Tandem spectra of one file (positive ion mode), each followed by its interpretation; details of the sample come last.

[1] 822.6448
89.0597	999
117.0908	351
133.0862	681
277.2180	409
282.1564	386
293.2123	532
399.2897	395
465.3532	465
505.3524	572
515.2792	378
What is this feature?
Low-mass fragments fit 133.0862 C6H13O3+, 117.0908 C6H13O2+, 89.0597 C4H9O2+. Commonly read as 133.0862 (polyethylene glycol unit), 89.0597 (polyethylene glycol unit), though other structures fit. The spectrum may be mixed. Retention 310 s. Collision energy 35.

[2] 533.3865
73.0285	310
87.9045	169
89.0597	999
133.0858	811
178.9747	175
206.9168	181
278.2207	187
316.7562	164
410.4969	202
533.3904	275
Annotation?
Low-mass fragments fit 133.0858 C6H13O3+, 89.0597 C4H9O2+, 73.0285 C3H5O2+. Commonly read as 133.0858 (polyethylene glycol unit), 89.0597 (polyethylene glycol unit), though other structures fit. Retention 311 s. Collision energy 35.

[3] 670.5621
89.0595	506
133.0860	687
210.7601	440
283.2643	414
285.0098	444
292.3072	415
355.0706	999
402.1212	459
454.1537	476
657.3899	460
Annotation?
Best ion formula, uncertain: C39H76NO7+. Retention 311 s. Collision energy 35.

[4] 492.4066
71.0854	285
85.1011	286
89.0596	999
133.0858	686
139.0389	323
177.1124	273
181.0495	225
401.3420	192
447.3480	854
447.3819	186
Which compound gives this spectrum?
Losses from the precursor: C2H7N to 447.3480. Low-mass fragments fit 139.0389 C7H7O3+, 133.0858 C6H13O3+, 89.0596 C4H9O2+, 85.1011 C6H13+, 71.0854 C5H11+. Commonly read as 133.0858 (polyethylene glycol unit), 89.0596 (polyethylene glycol unit), though other structures fit. The spectrum may be mixed. Retention 312 s. Collision energy 35.

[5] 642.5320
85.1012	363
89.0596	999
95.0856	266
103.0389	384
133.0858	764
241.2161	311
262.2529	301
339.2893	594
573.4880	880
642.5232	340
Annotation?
Low-mass fragments fit 133.0858 C6H13O3+, 103.0389 C4H7O3+, 95.0856 C7H11+, 89.0596 C4H9O2+, 85.1012 C6H13+. Commonly read as 133.0858 (polyethylene glycol unit), 89.0596 (polyethylene glycol unit), though other structures fit. The spectrum may be mixed. Retention 312 s. Collision energy 35.

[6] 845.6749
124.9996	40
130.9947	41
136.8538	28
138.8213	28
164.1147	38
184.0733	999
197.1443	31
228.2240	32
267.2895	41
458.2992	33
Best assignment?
Best ion formula, uncertain: C47H94N2O8P+. Retention 312 s. Collision energy 35.
Annotated peaks: 184.0733 C5H15NO4P+

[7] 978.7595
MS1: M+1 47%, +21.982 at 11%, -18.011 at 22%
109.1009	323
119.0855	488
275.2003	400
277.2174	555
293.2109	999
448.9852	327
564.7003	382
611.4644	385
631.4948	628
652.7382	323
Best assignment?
Low-mass fragments fit 119.0855 C9H11+, 109.1009 C8H13+. Retention 313 s. Collision energy 35.

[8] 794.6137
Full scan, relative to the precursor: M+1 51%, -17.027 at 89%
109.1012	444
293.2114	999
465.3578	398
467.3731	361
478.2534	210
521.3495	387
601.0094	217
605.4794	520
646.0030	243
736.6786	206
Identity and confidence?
Best ion formula, uncertain: C46H84NO9+. Another ion of the same compound would help confirm this. Retention 313 s. Collision energy 35.
Annotated peaks: 605.4794 C37H65O6+; 467.3731 C28H51O5+; 465.3578 C28H49O5+; 293.2114 C18H29O3+; 109.1012 C8H13+

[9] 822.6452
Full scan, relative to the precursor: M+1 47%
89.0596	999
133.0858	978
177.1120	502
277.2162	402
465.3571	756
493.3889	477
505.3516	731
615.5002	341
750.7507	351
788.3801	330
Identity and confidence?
Low-mass fragments fit 133.0858 C6H13O3+, 89.0596 C4H9O2+. Commonly read as 133.0858 (polyethylene glycol unit), 89.0596 (polyethylene glycol unit), though other structures fit. Retention 314 s. Collision energy 35.

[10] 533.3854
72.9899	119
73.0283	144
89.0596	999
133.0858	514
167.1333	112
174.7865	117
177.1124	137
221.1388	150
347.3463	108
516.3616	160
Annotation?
Low-mass fragments fit 133.0858 C6H13O3+, 89.0596 C4H9O2+, 73.0283 C3H5O2+. Commonly read as 133.0858 (polyethylene glycol unit), 89.0596 (polyethylene glycol unit), though other structures fit. Retention 314 s. Collision energy 35.

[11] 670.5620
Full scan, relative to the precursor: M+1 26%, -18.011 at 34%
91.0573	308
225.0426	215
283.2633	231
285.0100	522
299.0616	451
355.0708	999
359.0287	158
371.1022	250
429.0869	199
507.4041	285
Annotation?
Reads as siloxane background ion. Retention 314 s. Collision energy 35.

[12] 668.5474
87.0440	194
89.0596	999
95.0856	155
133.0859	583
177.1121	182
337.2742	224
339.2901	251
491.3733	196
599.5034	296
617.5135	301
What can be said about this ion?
Likely formula C39H70O7 ([M+NH4]+, ion C39H74NO7+). The spectrum may be mixed. Retention 314 s. Collision energy 35.
Annotated peaks: 339.2901 C21H39O3+; 337.2742 C21H37O3+; 95.0856 C7H11+; 87.0440 C4H7O2+

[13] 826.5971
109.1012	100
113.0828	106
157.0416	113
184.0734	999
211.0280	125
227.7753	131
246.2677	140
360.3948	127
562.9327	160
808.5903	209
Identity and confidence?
Likely formula C46H84NO9P ([M+H]+, ion C46H85NO9P+). Class: Glycerophospholipids. Retention 315 s. Collision energy 35.
Annotated peaks: 184.0734 C5H15NO4P+; 109.1012 C8H13+

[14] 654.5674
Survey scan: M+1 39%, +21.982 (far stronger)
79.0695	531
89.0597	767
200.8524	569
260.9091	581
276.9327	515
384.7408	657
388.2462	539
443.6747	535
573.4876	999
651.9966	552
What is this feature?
Best ion formula, uncertain: C39H76NO6+. A better scan would help confirm this. Much of the strong signal is not assigned to this ion. Retention 315 s. Collision energy 35.

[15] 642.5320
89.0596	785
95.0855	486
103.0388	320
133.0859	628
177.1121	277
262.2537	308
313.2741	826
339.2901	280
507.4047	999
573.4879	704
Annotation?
Best ion formula, uncertain: C37H72NO7+. A better scan would help confirm this. The spectrum may be mixed. Retention 315 s. Collision energy 35.
Annotated peaks: 339.2901 C21H39O3+; 313.2741 C19H37O3+; 262.2537 C18H32N+; 103.0388 C4H7O3+; 95.0855 C7H11+

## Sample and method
Organism or sample type: Homo sapiens
MS platform: Obitrap ID-X Tribrid
Study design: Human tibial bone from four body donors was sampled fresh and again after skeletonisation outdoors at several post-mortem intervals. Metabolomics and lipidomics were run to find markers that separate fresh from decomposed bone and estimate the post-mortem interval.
Clinical group: deceased body donor
Time: 2-10 days (fresh, pre-placement)
Decomposition stage: Fresh
Method: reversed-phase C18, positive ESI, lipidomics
Material: tibial bone
Study: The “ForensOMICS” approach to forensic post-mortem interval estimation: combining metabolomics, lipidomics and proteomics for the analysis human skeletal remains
